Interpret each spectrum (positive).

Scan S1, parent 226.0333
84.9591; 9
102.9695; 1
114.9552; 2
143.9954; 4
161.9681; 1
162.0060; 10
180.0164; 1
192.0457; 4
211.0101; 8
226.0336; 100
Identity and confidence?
Losses from the precursor: H2S to 192.0457. No confident formula. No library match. tR 4.2 min.

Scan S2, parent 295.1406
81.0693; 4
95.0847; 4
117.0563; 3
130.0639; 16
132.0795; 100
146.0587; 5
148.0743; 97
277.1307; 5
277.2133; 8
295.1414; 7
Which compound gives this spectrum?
Ion formula probably C18H19N2O2+. Confidence 0.66. tR 3.5 min.
Fragment ions: 295.1414 precursor; 277.1307 C18H17N2O+; 148.0743 C9H10NO+; 146.0587 C9H8NO+; 132.0795 C9H10N+; 130.0639 C9H8N+

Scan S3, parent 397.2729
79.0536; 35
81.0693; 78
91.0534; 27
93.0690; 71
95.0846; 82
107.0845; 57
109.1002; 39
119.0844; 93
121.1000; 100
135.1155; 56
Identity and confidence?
Candidate ion formulas, none certain: C23H41O3S+ (100% of fragment height). If C23H41O3S+: peaks explained: 135.1155 C10H15+, 121.1000 C9H13+, 119.0844 C9H11+, 109.1002 C8H13+, 107.0845 C8H11+, 95.0846 C7H11+, 93.0690 C7H9+, 91.0534 C7H7+, 81.0693 C6H9+, 79.0536 C6H7+. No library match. tR 5.4 min.

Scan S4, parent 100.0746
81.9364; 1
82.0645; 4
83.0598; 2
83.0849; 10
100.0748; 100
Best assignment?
Likely formula C5H9NO ([M+H]+, ion C5H10NO+). tR 7.5 min.

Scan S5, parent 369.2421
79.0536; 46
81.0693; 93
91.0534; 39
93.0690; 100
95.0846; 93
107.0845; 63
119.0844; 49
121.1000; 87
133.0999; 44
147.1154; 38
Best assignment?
Candidate ion formulas, none certain: C21H37O3S+ (100% of fragment height). If C21H37O3S+: main product ions: 147.1154 C11H15+, 133.0999 C10H13+, 121.1000 C9H13+, 119.0844 C9H11+, 107.0845 C8H11+, 95.0846 C7H11+, 93.0690 C7H9+, 91.0534 C7H7+, 81.0693 C6H9+, 79.0536 C6H7+. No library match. tR 5.0 min.

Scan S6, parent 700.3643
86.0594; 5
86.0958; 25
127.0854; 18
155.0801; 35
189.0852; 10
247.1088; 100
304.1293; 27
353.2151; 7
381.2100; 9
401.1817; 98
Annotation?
Likely formula C31H53N7O9S ([M+H]+, ion C31H54N7O9S+). Confidence 0.72. tR 2.3 min.
Chance of each structure for C31H53N7O9S [M+H]+: CSCCC(NC(=O)C1CCCN1C(=O)CNC(=O)C1CCCN1C(=O)C(NC(=O)C(NC(=O)C(N)C(C)C)C(C)O)C(C)C)C(=O)O (in silico): 16%; none of these: 84%
Fragment ions: 381.2100 C18H29N4O5+; 353.2151 C17H29N4O4+; 304.1293 C12H22N3O4S+; 189.0852 C7H13N2O4+; 155.0801 C7H11N2O2+; 127.0854 C6H11N2O+; 86.0958 C5H12N+; 86.0594 C4H8NO+

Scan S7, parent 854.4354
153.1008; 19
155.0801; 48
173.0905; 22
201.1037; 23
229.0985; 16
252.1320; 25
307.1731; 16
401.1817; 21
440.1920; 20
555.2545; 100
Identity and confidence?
Small ions: 173.0905 C7H13N2O3+, 155.0801 C7H11N2O2+, 153.1008 C8H13N2O+. No confident formula. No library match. tR 2.4 min.

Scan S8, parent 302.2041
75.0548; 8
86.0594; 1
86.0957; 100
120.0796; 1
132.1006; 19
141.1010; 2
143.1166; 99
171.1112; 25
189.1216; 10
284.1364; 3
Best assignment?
Tentatively Gly-Leu-Ile, CCC(C)C(NC(=O)C(CC(C)C)NC(=O)CN)C(=O)O or a related isomer (C14H27N3O4, [M+H]+). Confidence 0.50. tR 2.1 min.
Chance of each structure for C14H27N3O4 [M+H]+: Gly-Ile-Ile, CCC(C)C(NC(=O)C(NC(=O)CN)C(C)CC)C(=O)O: 17%; Gly-Leu-Ile, CCC(C)C(NC(=O)C(CC(C)C)NC(=O)CN)C(=O)O: 5%; Gly-Ile-Leu, CCC(C)C(NC(=O)CN)C(=O)NC(CC(C)C)C(=O)O: 4%; none of these: 74%
Fragment ions: 189.1216 C8H17N2O3+; 171.1112 C8H15N2O2+; 143.1166 C7H15N2O+; 132.1006 C6H14NO2+; 86.0957 C5H12N+; 75.0548 C2H7N2O+

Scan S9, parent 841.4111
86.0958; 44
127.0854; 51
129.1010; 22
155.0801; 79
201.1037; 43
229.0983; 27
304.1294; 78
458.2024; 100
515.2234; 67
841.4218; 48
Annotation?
Small ions: 155.0801 C7H11N2O2+, 129.1010 C6H13N2O+, 127.0854 C6H11N2O+, 86.0958 C5H12N+. Possible markers: 86.0958 (leucine or isoleucine immonium). No confident formula. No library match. tR 2.3 min.

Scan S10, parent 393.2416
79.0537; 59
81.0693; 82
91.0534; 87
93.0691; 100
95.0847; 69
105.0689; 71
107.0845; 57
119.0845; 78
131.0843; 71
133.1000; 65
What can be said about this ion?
Candidate ion formulas, none certain: C23H37O3S+ (100% of fragment height). If C23H37O3S+: assigned ions: 133.1000 C10H13+, 131.0843 C10H11+, 119.0845 C9H11+, 107.0845 C8H11+, 105.0689 C8H9+, 95.0847 C7H11+, 93.0691 C7H9+, 91.0534 C7H7+, 81.0693 C6H9+, 79.0537 C6H7+. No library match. tR 5.0 min.

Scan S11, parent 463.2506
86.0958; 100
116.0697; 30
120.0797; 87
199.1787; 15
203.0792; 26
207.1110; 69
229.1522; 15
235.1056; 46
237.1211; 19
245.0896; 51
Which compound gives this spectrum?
Likely formula C23H34N4O6 ([M+H]+, ion C23H35N4O6+). Likely class: Polypeptides. Confidence 0.81. tR 2.5 min.
Fragment ions: 245.0896 C13H13N2O3+; 237.1211 C12H17N2O3+; 235.1056 C12H15N2O3+; 229.1522 C11H21N2O3+; 207.1110 C11H15N2O2+; 203.0792 C11H11N2O2+; 199.1787 C11H23N2O+; 120.0797 C8H10N+; 116.0697 C5H10NO2+; 86.0958 C5H12N+

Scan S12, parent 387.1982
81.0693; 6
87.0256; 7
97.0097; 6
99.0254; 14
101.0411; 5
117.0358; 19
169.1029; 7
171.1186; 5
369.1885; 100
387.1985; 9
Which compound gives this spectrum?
Ion formula probably C20H35O3S2+. Confidence 0.67. tR 5.0 min.
Fragment ions: 387.1985 precursor; 369.1885 C20H33O2S2+; 171.1186 C10H19S+; 169.1029 C10H17S+; 117.0358 C5H9OS+; 101.0411 C5H9S+; 99.0254 C5H7S+; 97.0097 C5H5S+; 87.0256 C4H7S+; 81.0693 C6H9+

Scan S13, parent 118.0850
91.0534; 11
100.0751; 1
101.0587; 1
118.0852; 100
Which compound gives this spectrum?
The ion is C5H12NO2+. tR 2.4 min.

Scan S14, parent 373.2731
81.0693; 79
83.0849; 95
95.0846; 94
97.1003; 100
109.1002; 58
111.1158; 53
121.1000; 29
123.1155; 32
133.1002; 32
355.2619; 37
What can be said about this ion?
Losses from the precursor: H2O to 355.2619. Small ions: 133.1002 C10H13+, 123.1155 C9H15+, 121.1000 C9H13+, 111.1158 C8H15+, 109.1002 C8H13+, 97.1003 C7H13+, 95.0846 C7H11+, 83.0849 C6H11+, 81.0693 C6H9+. Candidate ion formulas, none certain: C21H41O3S+ (95% of fragment height). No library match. tR 5.3 min.

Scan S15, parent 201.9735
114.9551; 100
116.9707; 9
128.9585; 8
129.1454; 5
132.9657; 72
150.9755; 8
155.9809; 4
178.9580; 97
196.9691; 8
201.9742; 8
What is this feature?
Reads as inorganic or metal-containing ion. Confidence 0.80. tR 7.8 min.

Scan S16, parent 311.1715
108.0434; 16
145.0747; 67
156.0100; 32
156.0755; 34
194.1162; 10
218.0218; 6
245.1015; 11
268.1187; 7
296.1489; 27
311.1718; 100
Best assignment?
Small ions: 156.0755 C6H10N3O2+, 145.0747 C9H9N2+, 108.0434 C6H6NO+. No confident formula. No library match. tR 3.1 min.

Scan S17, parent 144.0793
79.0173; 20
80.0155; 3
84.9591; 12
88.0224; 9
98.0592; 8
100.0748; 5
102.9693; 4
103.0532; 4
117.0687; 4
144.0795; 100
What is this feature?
Ion formula probably C10H10N+. This spectrum alone may not be enough to confirm it. tR 4.8 min.

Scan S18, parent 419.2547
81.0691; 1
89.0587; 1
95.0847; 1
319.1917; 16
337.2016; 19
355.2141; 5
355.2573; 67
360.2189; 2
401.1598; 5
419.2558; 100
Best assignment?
Ion formula probably C28H35O3+. Another ion of the same compound would help confirm this. Much of the strong signal is not assigned to this ion. tR 5.4 min.

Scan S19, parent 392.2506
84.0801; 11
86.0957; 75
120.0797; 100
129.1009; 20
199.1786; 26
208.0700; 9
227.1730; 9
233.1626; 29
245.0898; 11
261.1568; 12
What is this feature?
Tentatively Leu-Phe-Ile, CCC(C)C(NC(=O)C(Cc1ccccc1)NC(=O)C(N)CC(C)C)C(=O)O or a related isomer (C21H33N3O4, [M+H]+). Confidence 0.52. tR 2.7 min.
Chance of each structure for C21H33N3O4 [M+H]+: Ile-Phe-Ile, CCC(C)C(N)C(=O)NC(Cc1ccccc1)C(=O)NC(C(=O)O)C(C)CC: 9%; Leu-Phe-Ile, CCC(C)C(NC(=O)C(Cc1ccccc1)NC(=O)C(N)CC(C)C)C(=O)O: 7%; Leu-Phe-Leu, CC(C)CC(N)C(=O)NC(Cc1ccccc1)C(=O)NC(CC(C)C)C(=O)O: 5%; Ile-Phe-Leu, CCC(C)C(N)C(=O)NC(Cc1ccccc1)C(=O)NC(CC(C)C)C(=O)O: 3%; none of these: 76%
Fragment ions: 261.1568 C15H21N2O2+; 233.1626 C14H21N2O+; 227.1730 C12H23N2O2+; 208.0700 C9H10N3O3+; 199.1786 C11H23N2O+; 129.1009 C6H13N2O+; 120.0797 C8H10N+; 86.0957 C5H12N+; 84.0801 C5H10N+

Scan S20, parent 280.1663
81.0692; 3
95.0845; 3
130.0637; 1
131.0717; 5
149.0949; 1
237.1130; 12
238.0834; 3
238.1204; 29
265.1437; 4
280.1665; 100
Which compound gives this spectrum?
Ion formula probably C19H22NO+. Confidence 0.79. tR 4.5 min.
Fragment ions: 280.1665 precursor; 265.1437 C18H19NO+•; 238.1204 C16H16NO+; 237.1130 C16H15NO+•; 149.0949 C10H13O+; 131.0717 C9H9N+•; 130.0637 C9H8N+; 95.0845 C7H11+; 81.0692 C6H9+

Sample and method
Organism: Homo sapiens
MS platform: Q Exactive
Study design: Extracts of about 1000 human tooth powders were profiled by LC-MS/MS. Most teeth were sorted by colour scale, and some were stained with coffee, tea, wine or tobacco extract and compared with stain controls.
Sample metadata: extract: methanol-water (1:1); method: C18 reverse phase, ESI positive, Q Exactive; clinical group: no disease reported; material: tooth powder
Project: phase2 1000 teeth
Accession: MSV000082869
